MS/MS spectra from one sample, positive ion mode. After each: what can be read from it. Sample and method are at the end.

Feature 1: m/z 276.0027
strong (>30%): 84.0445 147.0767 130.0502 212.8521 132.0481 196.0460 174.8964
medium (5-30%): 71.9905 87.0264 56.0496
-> Losses from the precursor: SO3 to 196.0460. Low-mass fragments fit 84.0445 C4H6NO+, 56.0496 C3H6N+. Possible markers: 84.0445 (glutamate or glutamine fragment).

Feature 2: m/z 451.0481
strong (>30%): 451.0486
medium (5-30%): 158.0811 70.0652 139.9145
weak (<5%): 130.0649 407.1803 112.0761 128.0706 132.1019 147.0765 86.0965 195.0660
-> Low-mass fragments fit 158.0811 C7H12NO3+, 147.0765 C5H11N2O3+, 132.1019 C6H14NO2+, 130.0649 C9H8N+, 128.0706 C6H10NO2+, 112.0761 C6H10NO+, 86.0965 C5H12N+, 70.0652 C4H8N+. Possible markers: 130.0649 (indole methylene), 70.0652 (proline immonium).

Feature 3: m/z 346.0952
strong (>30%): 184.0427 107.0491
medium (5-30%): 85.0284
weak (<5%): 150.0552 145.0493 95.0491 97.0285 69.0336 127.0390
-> [M+H]+ of C14H19NO7S; best candidate, uncertain: p-Hydroxybenzyldesulphoglucosinolate, OCC1OC(SC(Cc2ccc(O)cc2)=NO)C(O)C(O)C1O.
Peaks:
  85.0284 C4H5O2+
  107.0491 C7H7O+
  145.0493 C6H9O4+
  150.0552 C8H8NO2+
  184.0427 C8H10NO2S+
Structure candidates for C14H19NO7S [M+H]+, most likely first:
  p-Hydroxybenzyldesulphoglucosinolate, OCC1OC(SC(Cc2ccc(O)cc2)=NO)C(O)C(O)C1O: 0.56
  not listed: 0.44

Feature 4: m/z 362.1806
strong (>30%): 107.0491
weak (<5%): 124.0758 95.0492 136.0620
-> Tentative composition C16H28NO8+.
Peaks:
  107.0491 C7H7O+
  124.0758 C7H10NO+

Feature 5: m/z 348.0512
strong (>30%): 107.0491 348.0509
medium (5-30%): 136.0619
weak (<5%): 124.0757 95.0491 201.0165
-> Candidate ion formulas, none certain: C12H10N7O4S+ 0.29. Low-mass fragments fit 136.0619 C5H6N5+, 107.0491 C7H7O+.

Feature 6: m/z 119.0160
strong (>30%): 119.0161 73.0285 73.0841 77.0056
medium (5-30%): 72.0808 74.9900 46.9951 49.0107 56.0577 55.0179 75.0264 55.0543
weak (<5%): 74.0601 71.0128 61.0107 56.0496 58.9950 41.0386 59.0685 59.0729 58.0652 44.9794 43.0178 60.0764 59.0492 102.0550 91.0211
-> Losses from the precursor: C2H2O to 77.0056, CO2 to 75.0264. Low-mass fragments fit 73.0285 C3H5O2+, 71.0128 C3H3O2+, 55.0543 C4H7+, 55.0179 C3H3O+.

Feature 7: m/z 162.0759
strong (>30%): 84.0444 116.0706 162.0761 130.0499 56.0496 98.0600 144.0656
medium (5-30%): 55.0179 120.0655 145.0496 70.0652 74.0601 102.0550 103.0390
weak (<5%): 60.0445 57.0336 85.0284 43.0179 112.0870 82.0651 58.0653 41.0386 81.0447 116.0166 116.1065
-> [M+H]+ of C6H11NO4, probably Glutamic acid gamma methyl ester, COC(=O)CCC(N)C(=O)O.
Peaks:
  55.0179 C3H3O+
  56.0496 C3H6N+
  60.0445 C2H6NO+
  70.0652 C4H8N+ (C2H4O4 lost)
  74.0601 C3H8NO+ (C3H4O3 lost)
  84.0444 C4H6NO+ (C2H6O3 lost)
  98.0600 C5H8NO+ (CH2O2 + H2O lost)
  102.0550 C4H8NO2+ (*CCC(N)C(=O)O)
  103.0390 C4H7O3+ (C2H5NO lost)
  116.0706 C5H10NO2+ (CH2O2 lost)
  120.0655 C4H10NO3+ (C2H2O lost)
  130.0499 C5H8NO3+ (CH4O lost)
  144.0656 C6H10NO3+ (H2O lost)
  145.0496 C6H9O4+ (NH3 lost)
  162.0761 C6H12NO4+ (precursor)
Structure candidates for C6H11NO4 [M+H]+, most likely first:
  Glutamic acid gamma methyl ester, COC(=O)CCC(N)C(=O)O: 0.82
  not listed: 0.18

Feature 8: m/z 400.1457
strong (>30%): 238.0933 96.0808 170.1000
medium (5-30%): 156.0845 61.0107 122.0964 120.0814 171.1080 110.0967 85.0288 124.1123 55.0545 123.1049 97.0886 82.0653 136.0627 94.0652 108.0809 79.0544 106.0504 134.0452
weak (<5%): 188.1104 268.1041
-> C15H30NO7S2+; most likely C15H29NO7S2 as [M+H]+. No structure assigned.
Peaks:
  55.0545 C4H7+
  61.0107 C2H5S+
  79.0544 C6H7+
  82.0653 C5H8N+
  85.0288 C4H5O2+
  94.0652 C6H8N+
  96.0808 C6H10N+
  106.0504 C3H8NO3+
  108.0809 C7H10N+
  110.0967 C7H12N+
  120.0814 C8H10N+
  122.0964 C8H12N+
  124.1123 C8H14N+
  134.0452 C4H8NO4+
  156.0845 C8H14NS+
  170.1000 C9H16NS+
  188.1104 C9H18NOS+
  238.0933 C9H20NO2S2+
  268.1041 C10H22NO3S2+
Structure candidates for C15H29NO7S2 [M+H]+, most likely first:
  C[S+]([O-])CCCCCCCC(=NO)SC1OC(CO)C(O)C(O)C1O (in silico): 0.14
  not listed: 0.86

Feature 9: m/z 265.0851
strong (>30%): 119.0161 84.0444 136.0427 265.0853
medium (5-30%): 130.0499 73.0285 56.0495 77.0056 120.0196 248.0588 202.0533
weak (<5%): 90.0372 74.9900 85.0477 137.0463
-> [M+H]+ of C9H16N2O5S; best candidate, uncertain: Glutamyl-S-methylcysteine, CSCC(NC(=O)CCC(N)C(=O)O)C(=O)O.
Peaks:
  56.0495 C3H6N+
  73.0285 C3H5O2+
  74.9900 C2H3OS+
  77.0056 C2H5OS+
  84.0444 C4H6NO+
  90.0372 C3H8NS+
  119.0161 C4H7O2S+
  130.0499 C5H8NO3+
  136.0427 C4H10NO2S+
  202.0533 C8H12NO3S+ (CH5NO2 lost)
  248.0588 C9H14NO5S+ (NH3 lost)
  265.0853 C9H17N2O5S+ (precursor)
Structure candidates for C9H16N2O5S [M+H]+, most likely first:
  Glutamyl-S-methylcysteine, CSCC(NC(=O)CCC(N)C(=O)O)C(=O)O: 0.69
  not listed: 0.31

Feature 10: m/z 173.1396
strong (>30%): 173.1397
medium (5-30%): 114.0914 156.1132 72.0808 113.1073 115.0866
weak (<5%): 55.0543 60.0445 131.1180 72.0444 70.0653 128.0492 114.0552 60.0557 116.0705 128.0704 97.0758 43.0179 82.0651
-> [M+H]+ of C7H16N4O, probably Acetylagmatine, CC(=O)NCCCCNC(=N)N. Class: Carboxylic acids and derivatives.
Peaks:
  55.0543 C4H7+
  60.0445 C2H6NO+
  70.0653 C4H8N+
  72.0444 C3H6NO+
  72.0808 C4H10N+
  113.1073 C6H13N2+ (CH4N2O lost)
  114.0914 C6H12NO+ (*CCCCNC(C)=O)
  115.0866 C5H11N2O+ (C2H6N2 lost)
  131.1180 C6H15N2O+ (CH2N2 lost)
  156.1132 C7H14N3O+ (NH3 lost)
  173.1397 C7H17N4O+ (precursor)
Structure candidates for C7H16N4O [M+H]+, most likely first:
  Acetylagmatine, CC(=O)NCCCCNC(=N)N: 0.80
  not listed: 0.20

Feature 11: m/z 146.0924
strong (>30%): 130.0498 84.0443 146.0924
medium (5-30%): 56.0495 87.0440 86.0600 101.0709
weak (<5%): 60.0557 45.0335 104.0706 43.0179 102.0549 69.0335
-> C5H12N3O2+; most likely C5H11N3O2 as [M+H]+. No structure assigned.

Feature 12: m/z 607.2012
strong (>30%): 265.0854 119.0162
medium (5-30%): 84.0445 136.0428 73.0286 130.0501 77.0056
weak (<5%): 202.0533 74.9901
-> Low-mass fragments fit 130.0501 C5H8NO3+, 84.0445 C4H6NO+, 73.0286 C3H5O2+. Possible markers: 84.0445 (glutamate or glutamine fragment).

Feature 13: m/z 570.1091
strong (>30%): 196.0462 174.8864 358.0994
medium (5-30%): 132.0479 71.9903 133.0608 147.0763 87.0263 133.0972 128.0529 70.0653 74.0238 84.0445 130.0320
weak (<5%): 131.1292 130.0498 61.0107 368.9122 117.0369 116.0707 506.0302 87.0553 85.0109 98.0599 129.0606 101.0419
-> Low-mass fragments fit 147.0763 C5H11N2O3+, 133.0972 C5H13N2O2+, 84.0445 C4H6NO+, 74.0238 C2H4NO2+, 70.0653 C4H8N+.

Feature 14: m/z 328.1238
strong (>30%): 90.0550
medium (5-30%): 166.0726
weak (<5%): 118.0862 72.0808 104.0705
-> Candidate ion formulas, none certain: C11H22NO10+ 0.62. Low-mass fragments fit 90.0550 C3H8NO2+.

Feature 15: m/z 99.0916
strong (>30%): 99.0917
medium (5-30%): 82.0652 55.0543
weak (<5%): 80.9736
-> C5H11N2+; most likely C5H10N2 as [M+H]+. No structure assigned.
Peaks:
  55.0543 C4H7+ (CH4N2 lost)
  82.0652 C5H8N+ (NH3 lost)
  99.0917 C5H11N2+ (precursor)
Structure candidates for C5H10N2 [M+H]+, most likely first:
  3-methylbut-3-enimidamide, C=C(C)CC(=N)N: 0.07
  piperidin-2-imine, [H]N=C1CCCCN1: 0.06
  not listed: 0.87

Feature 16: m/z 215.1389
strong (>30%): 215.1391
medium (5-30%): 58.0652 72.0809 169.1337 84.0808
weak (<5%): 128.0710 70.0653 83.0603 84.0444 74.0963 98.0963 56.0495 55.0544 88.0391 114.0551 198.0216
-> Tentative composition C10H19N2O3+. This spectrum alone may not be enough to confirm it.
Peaks:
  55.0544 C4H7+
  56.0495 C3H6N+
  58.0652 C3H8N+
  70.0653 C4H8N+
  72.0809 C4H10N+
  74.0963 C4H12N+
  83.0603 C4H7N2+
  84.0444 C4H6NO+
  84.0808 C5H10N+
  88.0391 C3H6NO2+
  98.0963 C6H12N+
  114.0551 C5H8NO2+
  128.0710 C6H10NO2+ (C4H9NO lost)
  169.1337 C9H17N2O+ (CH2O2 lost)
  215.1391 C10H19N2O3+ (precursor)
Structure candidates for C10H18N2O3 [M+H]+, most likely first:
  CC(C(=O)N1CCCC1C(=O)O)N(C)C: 0.07
  1-[2-(propan-2-ylamino)acetyl]pyrrolidine-2-carboxylic acid, CC(C)NCC(=O)N1CCCC1C(=O)O: 0.06
  not listed: 0.87

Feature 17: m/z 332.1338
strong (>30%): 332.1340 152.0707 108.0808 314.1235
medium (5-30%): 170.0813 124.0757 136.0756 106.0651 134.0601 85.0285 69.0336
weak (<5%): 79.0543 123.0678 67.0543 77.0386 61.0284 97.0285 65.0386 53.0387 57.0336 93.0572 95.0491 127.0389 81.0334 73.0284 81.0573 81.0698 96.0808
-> [M+H]+ of C14H21NO8; a weak lead is Pyridoxine + O-Hex, Cc1ncc(COC2OC(CO)C(O)C(O)C2O)c(CO)c1O or something close to it.
Peaks:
  67.0543 C5H7+
  69.0336 C4H5O+
  79.0543 C6H7+
  85.0285 C4H5O2+
  106.0651 C7H8N+
  108.0808 C7H10N+
  124.0757 C7H10NO+
  134.0601 C8H8NO+
  136.0756 C8H10NO+
  152.0707 C8H10NO2+
  170.0813 C8H12NO3+
  314.1235 C14H20NO7+ (H2O lost)
  332.1340 C14H22NO8+ (precursor)
Structure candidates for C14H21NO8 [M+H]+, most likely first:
  Pyridoxine + O-Hex, Cc1ncc(COC2OC(CO)C(O)C(O)C2O)c(CO)c1O: 0.24
  Cc1ncc(COCC2OC(O)C(O)C(O)C2O)c(CO)c1O: 0.06
  Cc1ncc(COC2(CO)OC(CO)C(O)C2O)c(CO)c1O: 0.04
  not listed: 0.66

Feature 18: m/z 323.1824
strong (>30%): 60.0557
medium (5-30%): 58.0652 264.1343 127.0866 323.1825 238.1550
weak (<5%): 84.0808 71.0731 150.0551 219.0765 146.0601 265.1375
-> Tentative composition C14H23N6O3+.
Peaks:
  58.0652 C3H8N+
  84.0808 C5H10N+
  127.0866 C6H11N2O+
  238.1550 C12H20N3O2+ (C2H3N3O lost)
  264.1343 C13H18N3O3+ (CH5N3 lost)
  323.1825 C14H23N6O3+ (precursor)

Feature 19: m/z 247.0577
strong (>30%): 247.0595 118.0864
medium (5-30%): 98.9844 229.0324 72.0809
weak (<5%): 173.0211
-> Low-mass fragments fit 118.0864 C5H12NO2+, 72.0809 C4H10N+.
